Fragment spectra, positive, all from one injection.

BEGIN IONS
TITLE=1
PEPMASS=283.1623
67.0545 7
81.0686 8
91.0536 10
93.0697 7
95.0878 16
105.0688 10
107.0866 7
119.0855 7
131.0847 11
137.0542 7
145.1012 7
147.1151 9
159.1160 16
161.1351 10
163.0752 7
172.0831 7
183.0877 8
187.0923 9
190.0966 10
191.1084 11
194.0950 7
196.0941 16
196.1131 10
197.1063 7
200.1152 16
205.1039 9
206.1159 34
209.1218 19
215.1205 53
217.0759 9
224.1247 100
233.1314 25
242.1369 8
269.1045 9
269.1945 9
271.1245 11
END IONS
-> Low-mass fragments fit 67.0545 C5H7+. tR 5.6 min.

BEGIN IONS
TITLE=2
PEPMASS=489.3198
95.0850 10 C7H11+
107.0852 13 C8H11+
109.1023 7
119.0861 14 C9H11+
121.1011 12 C9H13+
131.0853 7 C10H11+
133.1009 12 C10H13+
135.1173 15 C10H15+
145.1005 17 C11H13+
147.1179 12 C11H15+
149.1320 11 C11H17+
157.1025 12
159.1170 27 C12H15+
161.1323 23 C12H17+
163.1141 8
163.1496 9
171.1165 9 C13H15+
173.1326 20 C13H17+
175.1485 18 C13H19+
185.1338 11
187.1482 21 C14H19+
189.1653 23
191.1444 15
199.1481 12 C15H19+
201.1658 9
203.1437 12 C14H19O+
205.1598 7 C14H21O+
217.1568 8
219.1413 12
233.1547 12 C15H21O2+
235.1708 8 C15H23O2+
245.1566 7
423.2922 7 C28H39O3+ loss of CH6O3
441.3365 16
471.3140 7
487.3428 100
END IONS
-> Tentative composition C29H45O6+. Estimated probability 0.54. tR 5.7 min.

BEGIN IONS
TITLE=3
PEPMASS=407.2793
95.0862 18 C7H11+
105.0704 24 C8H9+
107.0856 21 C8H11+
109.1014 15 C8H13+
119.0851 24 C9H11+
121.1019 24 C9H13+
131.0861 18 C10H11+
133.1021 44 C10H13+
135.1169 34 C10H15+
143.0859 19 C11H11+
145.1008 31 C11H13+
147.1177 40 C11H15+
149.1327 23 C11H17+
157.1030 18
159.1170 82 C12H15+
161.1328 37 C12H17+
163.1126 18 C11H15O+
171.1189 16
173.1336 24 C13H17+
175.1116 18 C12H15O+
175.1497 15
177.1283 19 C12H17O+
185.1319 17 C14H17+
195.1391 20 C12H19O2+
199.1489 26 C15H19+
213.1617 16
229.1591 15 C16H21O+ loss of C8H18O4
317.2283 16 C24H29+ loss of H10O5
335.2375 32 C24H31O+ loss of H8O4
337.2533 18
353.2475 65 C24H33O2+ loss of 3 H2O
354.2516 19
355.2638 100
356.2675 16
371.2598 20 C24H35O3+ loss of 2 H2O
387.2493 16
END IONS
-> The ion is C24H39O5+. Class: Steroids and steroid derivatives. Estimated probability 1.00. tR 5.7 min.

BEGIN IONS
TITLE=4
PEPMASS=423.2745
93.0706 18 C7H9+
95.0848 24 C7H11+
105.0693 18 C8H9+
107.0859 32 C8H11+
109.1008 18 C8H13+
119.0842 13
121.1009 22 C9H13+
130.0653 100
133.1004 23 C10H13+
135.1175 29 C10H15+
145.1007 32 C11H13+
147.1172 31 C11H15+
149.1341 16
157.1026 17
159.1180 40 C12H15+
161.1323 16 C12H17+
163.1135 13
168.1031 28
173.1329 18 C13H17+
175.1509 14
177.1292 13
180.1030 28
181.1227 12 C11H17O2+
187.1484 16 C14H19+
195.1381 17 C12H19O2+
199.1486 16 C15H19+
207.1402 13
213.1633 14 C16H21+
323.2390 33 C23H31O+ loss of CH8O5
341.2476 65 C23H33O2+ loss of CH6O4
342.2482 16
351.2310 25 C24H31O2+ loss of H8O4
369.2399 22
387.2544 14 C24H35O4+ loss of 2 H2O
405.2648 74 C24H37O5+ loss of H2O
406.2681 16
END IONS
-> Likely formula C24H38O6 ([M+H]+, ion C24H39O6+). A better scan would help confirm this. Estimated probability 0.89. tR 5.7 min.

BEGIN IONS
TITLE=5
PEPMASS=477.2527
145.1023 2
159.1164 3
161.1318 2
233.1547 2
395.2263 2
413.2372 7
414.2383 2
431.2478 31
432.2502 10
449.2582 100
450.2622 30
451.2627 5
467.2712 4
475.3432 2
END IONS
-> Precursor loses CO to 449.2582, CH2O2 to 431.2478. tR 6.0 min.

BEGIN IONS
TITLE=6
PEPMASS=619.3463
148.0739 12 C7H11NNaO+
202.0845 61 C10H13NNaO2+
203.0874 7
313.1531 2
315.1687 100 C16H24N2NaO3+
316.1719 21
325.1532 2
327.1691 36
328.1719 6
331.9535 3
357.2827 3
393.9716 4
413.9775 3
415.9742 3
455.9884 3
475.9926 5
477.9905 9
540.0063 25
541.0065 2
558.0162 9
619.3472 31 C33H48N4NaO6+ (precursor)
END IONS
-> Likely Stercobilinogen, CCC1C(=O)NC(Cc2[nH]c(Cc3[nH]c(CC4NC(=O)C(C)C4CC)c(C)c3CCC(=O)O)c(CCC(=O)O)c2C)C1C (C33H48N4O6, [M+Na]+). Estimated probability 0.71. tR 6.0 min.
Structure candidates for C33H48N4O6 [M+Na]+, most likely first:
Stercobilinogen, CCC1C(=O)NC(Cc2[nH]c(Cc3[nH]c(CC4NC(=O)C(C)C4CC)c(C)c3CCC(=O)O)c(CCC(=O)O)c2C)C1C (71%)
something else (29%)

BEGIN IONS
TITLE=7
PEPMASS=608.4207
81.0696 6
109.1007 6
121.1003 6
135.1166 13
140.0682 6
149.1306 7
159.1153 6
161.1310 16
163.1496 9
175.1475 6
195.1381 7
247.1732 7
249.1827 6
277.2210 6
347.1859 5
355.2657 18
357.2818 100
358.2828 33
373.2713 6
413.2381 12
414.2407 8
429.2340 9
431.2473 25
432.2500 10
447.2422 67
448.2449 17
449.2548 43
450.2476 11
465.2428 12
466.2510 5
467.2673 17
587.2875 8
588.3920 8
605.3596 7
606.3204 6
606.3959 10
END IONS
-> Low-mass fragments fit 135.1166 C10H15+, 109.1007 C8H13+, 81.0696 C6H9+. tR 6.1 min.

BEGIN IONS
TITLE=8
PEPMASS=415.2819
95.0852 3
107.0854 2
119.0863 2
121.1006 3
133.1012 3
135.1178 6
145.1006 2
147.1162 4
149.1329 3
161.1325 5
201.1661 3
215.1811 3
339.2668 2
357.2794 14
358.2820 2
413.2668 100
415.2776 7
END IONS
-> The ion is C24H40NaO4+. tR 6.3 min.

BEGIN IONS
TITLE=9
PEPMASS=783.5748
145.1016 3
215.1797 3
309.2585 39 C23H33+
310.2623 11
319.2445 3
327.2695 3
337.2517 18 C24H33O+
338.2552 4
339.2692 3
355.2640 78 C24H35O2+
356.2676 20
357.2791 38 C24H37O2+
358.2830 9
373.2746 100 C24H37O3+
374.2778 26
375.2841 6
391.2850 51 C24H39O4+
392.2886 15
393.2910 2
END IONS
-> Tentative composition C48H79O8+. A better scan would help confirm this. Estimated probability 0.78. tR 6.3 min.

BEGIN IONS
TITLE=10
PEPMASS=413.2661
91.0532 7
93.0695 4 C7H9+
95.0847 9 C7H11+
105.0699 6 C8H9+
107.0857 16 C8H11+
109.1017 7 C8H13+
119.0856 100 C9H11+
120.0896 8
121.1013 7 C9H13+
133.0648 5 C9H9O+
133.0992 7
135.0804 14 C9H11O+
135.1172 16 C10H15+
139.0744 5
145.0968 5
147.1176 12 C11H15+
149.1319 5 C11H17+
157.1009 5 C12H13+
160.1251 8
161.1329 11 C12H17+
173.1338 9
177.1301 7
189.1555 5
199.1500 5
201.1681 7
261.1847 12 C17H25O2+ loss of C7H13NaO2
357.2797 27
358.2868 6
397.3143 6
411.2625 6
413.2664 93
END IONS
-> Likely formula C24H38O4 ([M+Na]+, ion C24H38NaO4+). Estimated probability 0.73. tR 6.4 min.
Structure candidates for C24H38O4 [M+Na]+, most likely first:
CC(CCC(=O)O)C1CCC2C3CC(=O)C4CC(O)CCC4(C)C3CCC12C (25%)
7alpha-hydroxy-3-oxo-5beta-cholan-24-oate, CC(CCC(=O)O)C1CCC2C3C(O)CC4CC(=O)CCC4(C)C3CCC12C (14%)
12alpha-hydroxy-3-oxo-5beta-cholan-24-oate, CC(CCC(=O)O)C1CCC2C3CCC4CC(=O)CCC4(C)C3CC(O)C12C (14%)
something else (47%)

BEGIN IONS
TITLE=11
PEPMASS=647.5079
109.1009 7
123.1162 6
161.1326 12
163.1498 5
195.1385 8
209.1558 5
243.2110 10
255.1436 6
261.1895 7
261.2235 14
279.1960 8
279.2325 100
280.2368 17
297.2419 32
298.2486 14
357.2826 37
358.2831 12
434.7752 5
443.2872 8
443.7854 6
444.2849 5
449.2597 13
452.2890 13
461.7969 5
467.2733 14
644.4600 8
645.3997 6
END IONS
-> Low-mass fragments fit 161.1326 C12H17+, 123.1162 C9H15+, 109.1009 C8H13+. tR 6.6 min.

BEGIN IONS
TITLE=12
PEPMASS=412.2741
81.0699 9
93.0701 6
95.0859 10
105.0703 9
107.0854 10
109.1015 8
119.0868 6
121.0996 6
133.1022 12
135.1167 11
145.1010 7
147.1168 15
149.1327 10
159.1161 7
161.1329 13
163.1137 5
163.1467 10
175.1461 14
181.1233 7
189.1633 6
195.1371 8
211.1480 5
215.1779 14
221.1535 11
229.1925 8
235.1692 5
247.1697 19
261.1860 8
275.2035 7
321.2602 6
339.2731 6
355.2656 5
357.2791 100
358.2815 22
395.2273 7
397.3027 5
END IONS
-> Low-mass fragments fit 161.1329 C12H17+, 159.1161 C12H15+, 149.1327 C11H17+, 147.1168 C11H15+, 145.1010 C11H13+, 135.1167 C10H15+, 133.1022 C10H13+, 109.1015 C8H13+, 107.0854 C8H11+, 105.0703 C8H9+, 95.0859 C7H11+, 93.0701 C7H9+, 81.0699 C6H9+. tR 6.6 min.

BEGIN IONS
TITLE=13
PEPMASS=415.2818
81.0694 7 C6H9+
95.0867 7
107.0822 8
109.1008 17 C8H13+
119.0852 12 C9H11+
121.1027 11
133.0661 29
135.1146 9
147.1149 11
149.1305 10
159.1147 7
161.1346 13
163.1138 11
163.1485 15 C12H19+
173.1333 10 C13H17+
175.1498 10
187.1459 10
195.1365 13 C10H20NaO2+
199.1479 8 C15H19+
201.1634 8 C15H21+
215.1829 14
221.1540 7 C14H21O2+ loss of C10H19NaO2
229.1998 8
243.2130 9
247.1717 12
261.1837 12
275.2010 8 C18H27O2+ loss of C6H13NaO2
339.2653 7 C22H36NaO+ loss of C2H4O3
357.2343 8
357.2799 81 C24H37O2+ loss of H3NaO2
358.2850 16
359.2823 7
397.3145 9
413.2369 34
413.2702 18
415.2828 100 C24H40NaO4+ (precursor)
END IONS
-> [M+Na]+ of C24H40O4; a weak lead is Deoxycholic acid, CC(CCC(=O)O)C1CCC2C3CCC4CC(O)CCC4(C)C3CC(O)C12C or something close to it. Class: Steroids and steroid derivatives. Estimated probability 0.58. tR 6.7 min.
Structure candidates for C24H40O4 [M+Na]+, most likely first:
Deoxycholic acid, CC(CCC(=O)O)C1CCC2C3CCC4CC(O)CCC4(C)C3CC(O)C12C (11%)
ChenoDeoxyCholic acid, CC(CCC(=O)O)C1CCC2C3C(O)CC4CC(O)CCC4(C)C3CCC12C (6%)
CC(CCC(=O)O)C1CCC2C3CCC4CC(O)CCC4(C)C3C(O)CC12C (4%)
Hyodeoxycholic acid, CC(CCC(=O)O)C1CCC2C3CC(O)C4CC(O)CCC4(C)C3CCC12C (3%)
Avideoxycholic acid, CC(CCC(=O)O)C1C(O)CC2C3CCC4CC(O)CCC4(C)C3CCC21C (3%)
something else (73%)

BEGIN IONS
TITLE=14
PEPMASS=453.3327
93.0723 7
107.0848 6 C8H11+
109.1005 10 C8H13+
121.1005 7 C9H13+
135.1173 19 C10H15+
145.1023 10 C11H13+
147.1169 14 C11H15+
149.1307 10
159.1187 8
161.1317 20 C12H17+
163.1495 10
175.1476 14 C13H19+
187.1492 8 C14H19+
189.1647 20 C14H21+
191.1798 7 C14H23+
201.1638 19 C15H21+
203.1815 8
215.1800 9 C16H23+
229.1952 12 C17H25+
247.1718 11
284.1254 8
289.2145 6
317.1238 10
321.2591 6 C24H33+ loss of CH12N2O5
330.1317 7
357.2788 100 C24H37O2+ loss of CH8N2O3
358.2858 23 C24H38O2+•
370.1613 6
395.2295 7
413.2363 17
415.2820 20
431.2475 22
432.2495 10
433.2998 6
449.2559 22
450.2578 9
END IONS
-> Tentative composition C25H45N2O5+. Estimated probability 0.68. tR 6.8 min.
Structure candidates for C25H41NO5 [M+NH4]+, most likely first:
CC(CCC(=O)O)C1CCC2C3CCC4CC(OC(N)=O)CCC4(C)C3CC(O)C12C (in silico) (15%)
something else (85%)

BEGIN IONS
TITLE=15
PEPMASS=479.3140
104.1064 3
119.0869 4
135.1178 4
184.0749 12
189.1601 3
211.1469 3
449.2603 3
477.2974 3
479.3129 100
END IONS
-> Low-mass fragments fit 135.1178 C10H15+, 104.1064 C5H14NO+. tR 6.9 min.

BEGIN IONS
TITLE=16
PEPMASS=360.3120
86.0599 7 C4H8NO+
93.0703 7 C7H9+
97.1010 4
121.1012 4
252.2670 11
254.2872 10
264.2693 64 C18H34N+ loss of C2H8O4
265.2603 15
266.2583 4
270.2819 6
282.2802 100 C18H36NO+ loss of C2H6O3
283.2838 19
300.2911 12 C18H38NO2+ loss of C2H4O2
324.2889 5 C20H38NO2+ loss of 2 H2O
342.3009 11 C20H40NO3+ loss of H2O
END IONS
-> Tentatively the lipid Cer 20:0;O3 (C20H41NO4, [M+H]+). Estimated probability 0.68. tR 7.2 min.

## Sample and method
Species: Rattus norvegicus
MS platform: impact
Method: C18 reversed-phase UHPLC, positive mode, Bruker maXis Impact
Material: cecal content
